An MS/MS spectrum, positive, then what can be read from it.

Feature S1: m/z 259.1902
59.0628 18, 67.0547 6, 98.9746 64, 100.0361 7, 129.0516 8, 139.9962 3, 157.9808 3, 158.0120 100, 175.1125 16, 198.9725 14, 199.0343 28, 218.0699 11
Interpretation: Ion formula probably C14H27O4+. This spectrum alone may not be enough to confirm it. Some main peaks are unassigned, so the spectrum may be mixed. RT 3.3 min.

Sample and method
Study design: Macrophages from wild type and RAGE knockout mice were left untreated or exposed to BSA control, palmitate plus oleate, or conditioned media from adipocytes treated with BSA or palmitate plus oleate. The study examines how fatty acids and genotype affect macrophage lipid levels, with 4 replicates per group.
Method: QTOF positive mode
Run type: standard
Material: lipid standards
Data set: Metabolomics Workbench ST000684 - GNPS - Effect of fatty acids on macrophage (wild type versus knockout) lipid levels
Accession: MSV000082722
